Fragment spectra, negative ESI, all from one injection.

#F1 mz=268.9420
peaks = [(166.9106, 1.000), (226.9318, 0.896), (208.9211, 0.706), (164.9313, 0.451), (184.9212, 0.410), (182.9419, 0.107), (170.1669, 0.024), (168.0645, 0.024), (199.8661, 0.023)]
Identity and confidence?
Reads as inorganic or metal-containing ion. Retention time: 35.2 min.

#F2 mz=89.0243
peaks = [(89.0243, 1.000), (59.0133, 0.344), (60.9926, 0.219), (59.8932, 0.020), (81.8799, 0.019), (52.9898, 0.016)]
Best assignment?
Precursor loses C2H4 to 60.9926, CH2O to 59.0133. C3H5O3-; most likely C3H6O3 as [M-H]-. No structure assigned. Retention time: 35.0 min.
Possible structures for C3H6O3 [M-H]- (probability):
3-hydroxypropionic acid, O=C(O)CCO: 0.49
Dihydroxyacetone, O=C(CO)CO: 0.14
oxetane-2,2-diol, OC1(O)CCO1: 0.03
not listed: 0.34

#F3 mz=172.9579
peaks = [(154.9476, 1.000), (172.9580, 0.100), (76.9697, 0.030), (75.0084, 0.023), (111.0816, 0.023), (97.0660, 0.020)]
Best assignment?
Reads as inorganic or metal-containing ion. Retention time: 35.4 min.

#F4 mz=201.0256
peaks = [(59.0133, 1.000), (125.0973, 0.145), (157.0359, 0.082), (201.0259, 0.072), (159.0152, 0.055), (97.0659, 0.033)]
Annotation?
Formula: undetermined. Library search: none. Retention time: 35.6 min.

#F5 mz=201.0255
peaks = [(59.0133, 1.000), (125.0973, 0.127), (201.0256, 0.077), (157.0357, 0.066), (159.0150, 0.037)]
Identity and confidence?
Formula candidates: C5H13O4S2- (score 0.10, explains 52%). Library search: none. Retention time: 35.7 min.

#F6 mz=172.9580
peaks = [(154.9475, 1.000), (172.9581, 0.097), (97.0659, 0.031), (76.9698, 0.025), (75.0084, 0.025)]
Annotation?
Reads as inorganic or metal-containing ion. Retention time: 35.6 min.

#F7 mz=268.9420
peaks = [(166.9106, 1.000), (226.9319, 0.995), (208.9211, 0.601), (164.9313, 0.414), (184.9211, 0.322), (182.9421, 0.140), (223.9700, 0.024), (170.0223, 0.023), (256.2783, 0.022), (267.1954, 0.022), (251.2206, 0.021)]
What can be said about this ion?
Reads as inorganic or metal-containing ion. Retention time: 35.1 min.

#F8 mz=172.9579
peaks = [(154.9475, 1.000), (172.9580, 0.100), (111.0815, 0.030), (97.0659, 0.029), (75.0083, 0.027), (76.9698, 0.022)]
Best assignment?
Reads as inorganic or metal-containing ion. Retention time: 35.3 min.

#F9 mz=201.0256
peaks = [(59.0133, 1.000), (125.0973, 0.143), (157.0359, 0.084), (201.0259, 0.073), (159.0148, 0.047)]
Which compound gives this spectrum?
Formula: undetermined. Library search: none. Retention time: 35.3 min.

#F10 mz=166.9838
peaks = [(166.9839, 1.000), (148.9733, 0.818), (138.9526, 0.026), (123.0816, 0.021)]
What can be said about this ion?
Probably not a sample metabolite as such: iron adduct ion, FeC3H11O2S-. A better scan would help confirm this. Retention time: 35.5 min.

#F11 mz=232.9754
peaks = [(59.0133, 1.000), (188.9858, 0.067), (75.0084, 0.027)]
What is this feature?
Low-mass fragments fit 59.0133 C2H3O2-. Formula candidates: C7H5O7S- (score 0.59, explains 81%). Top candidate: [M-H]- of C7H6O7S. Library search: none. Retention time: 35.0 min.

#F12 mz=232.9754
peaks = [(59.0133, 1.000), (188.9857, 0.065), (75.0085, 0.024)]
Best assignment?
Low-mass fragments fit 59.0133 C2H3O2-. Formula candidates: C7H5O7S- (score 0.59, explains 80%). Top candidate: [M-H]- of C7H6O7S. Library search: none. Retention time: 35.4 min.

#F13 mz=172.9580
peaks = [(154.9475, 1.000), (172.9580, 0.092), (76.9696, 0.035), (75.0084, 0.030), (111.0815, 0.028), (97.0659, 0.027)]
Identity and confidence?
Reads as inorganic or metal-containing ion. Retention time: 35.2 min.

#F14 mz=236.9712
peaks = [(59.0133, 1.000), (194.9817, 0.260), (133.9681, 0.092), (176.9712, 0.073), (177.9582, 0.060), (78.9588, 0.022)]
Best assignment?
Low-mass fragments fit 59.0133 C2H3O2-. Formula candidates: C6H5O8S- (score 0.84, explains 72%). Top candidate: [M-H]- of C6H6O8S. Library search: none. Retention time: 35.5 min.

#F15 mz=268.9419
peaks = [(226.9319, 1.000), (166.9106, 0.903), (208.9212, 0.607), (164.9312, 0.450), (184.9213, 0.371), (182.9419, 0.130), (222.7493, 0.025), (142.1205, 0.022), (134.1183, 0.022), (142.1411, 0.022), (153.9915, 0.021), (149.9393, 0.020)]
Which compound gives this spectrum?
Reads as inorganic or metal-containing ion. Retention time: 35.5 min.

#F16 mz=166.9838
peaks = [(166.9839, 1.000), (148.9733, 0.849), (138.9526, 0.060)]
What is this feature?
Reads as inorganic or metal-containing ion. A better scan would help confirm this. Retention time: 35.7 min.

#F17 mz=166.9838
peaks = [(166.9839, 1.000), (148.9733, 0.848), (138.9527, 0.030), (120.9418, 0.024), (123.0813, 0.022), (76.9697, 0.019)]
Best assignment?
Probably not a sample metabolite as such: iron adduct ion, FeC3H11O2S-. Retention time: 35.4 min.

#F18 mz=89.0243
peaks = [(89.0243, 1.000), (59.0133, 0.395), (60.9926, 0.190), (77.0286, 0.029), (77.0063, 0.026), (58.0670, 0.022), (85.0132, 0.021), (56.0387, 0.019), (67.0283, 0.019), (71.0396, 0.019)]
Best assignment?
Precursor loses C2H4 to 60.9926, CH2O to 59.0133. Ion formula probably C3H5O3-. Retention time: 35.5 min.

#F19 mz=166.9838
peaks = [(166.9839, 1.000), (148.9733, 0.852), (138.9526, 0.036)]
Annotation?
Reads as inorganic or metal-containing ion. Retention time: 35.1 min.

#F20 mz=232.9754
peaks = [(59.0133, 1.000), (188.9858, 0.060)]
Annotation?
Low-mass fragments fit 59.0133 C2H3O2-. Formula candidates: C7H5O7S- (score 0.31, explains 86%). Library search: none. Retention time: 35.8 min.

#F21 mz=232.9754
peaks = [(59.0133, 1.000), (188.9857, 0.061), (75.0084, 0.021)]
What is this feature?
Low-mass fragments fit 59.0133 C2H3O2-. Formula candidates: C7H5O7S- (score 0.52, explains 86%). Top candidate: [M-H]- of C7H6O7S. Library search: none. Retention time: 35.3 min.

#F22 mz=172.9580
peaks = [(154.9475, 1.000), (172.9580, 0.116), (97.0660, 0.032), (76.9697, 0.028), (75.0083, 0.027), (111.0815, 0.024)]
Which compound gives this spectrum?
Reads as inorganic or metal-containing ion. Retention time: 35.1 min.

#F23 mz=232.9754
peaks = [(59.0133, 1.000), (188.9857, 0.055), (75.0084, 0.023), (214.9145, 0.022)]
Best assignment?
Low-mass fragments fit 59.0133 C2H3O2-. Formula candidates: C7H5O7S- (score 0.17, explains 65%). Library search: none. Retention time: 35.1 min.

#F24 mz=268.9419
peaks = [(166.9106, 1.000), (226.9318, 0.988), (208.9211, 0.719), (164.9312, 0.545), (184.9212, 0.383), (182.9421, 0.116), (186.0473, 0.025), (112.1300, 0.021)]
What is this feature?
Reads as inorganic or metal-containing ion. Retention time: 35.6 min.

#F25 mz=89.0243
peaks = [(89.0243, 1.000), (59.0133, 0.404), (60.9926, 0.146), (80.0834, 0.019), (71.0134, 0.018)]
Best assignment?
Precursor loses C2H4 to 60.9926, CH2O to 59.0133. C3H5O3-; most likely C3H6O3 as [M-H]-. No structure assigned. Retention time: 35.8 min.
Possible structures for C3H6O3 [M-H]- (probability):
3-hydroxypropionic acid, O=C(O)CCO: 0.49
Dihydroxyacetone, O=C(CO)CO: 0.14
oxetane-2,2-diol, OC1(O)CCO1: 0.03
not listed: 0.34

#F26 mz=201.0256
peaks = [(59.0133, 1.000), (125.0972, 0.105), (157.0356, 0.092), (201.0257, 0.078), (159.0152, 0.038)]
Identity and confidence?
Formula: undetermined. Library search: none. Retention time: 35.2 min.

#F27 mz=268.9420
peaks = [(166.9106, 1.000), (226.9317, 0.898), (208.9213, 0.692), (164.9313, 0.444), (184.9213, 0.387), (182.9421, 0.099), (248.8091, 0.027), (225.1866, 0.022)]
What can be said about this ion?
Reads as inorganic or metal-containing ion. Retention time: 35.0 min.

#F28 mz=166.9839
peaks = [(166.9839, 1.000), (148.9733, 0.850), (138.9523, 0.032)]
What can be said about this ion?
Probably not a sample metabolite as such: iron adduct ion, FeC3H11O2S-. A better scan would help confirm this. Retention time: 35.2 min.

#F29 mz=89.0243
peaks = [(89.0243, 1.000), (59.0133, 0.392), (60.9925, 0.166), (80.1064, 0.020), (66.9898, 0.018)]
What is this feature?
Precursor loses C2H4 to 60.9925, CH2O to 59.0133. C3H5O3-; most likely C3H6O3 as [M-H]-. No structure assigned. Retention time: 35.7 min.
Possible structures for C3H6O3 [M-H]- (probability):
oxetane-2,2-diol, OC1(O)CCO1: 0.06
2-methyloxirane-2,3-diol, CC1(O)OC1O: 0.04
Methoxyacetic acid, COCC(=O)O: 0.04
2-(hydroxymethyl)oxiran-2-ol, OCC1(O)CO1: 0.03
not listed: 0.83

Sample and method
Organism: Mus musculus
Instrument: Thermo Exactive Plus Orbitrap
Material: bone marrow-derived macrophages
Method: HILIC, negative mode
Genotype: wild type
Time: 9 h
Treatment: cystine starvation
Run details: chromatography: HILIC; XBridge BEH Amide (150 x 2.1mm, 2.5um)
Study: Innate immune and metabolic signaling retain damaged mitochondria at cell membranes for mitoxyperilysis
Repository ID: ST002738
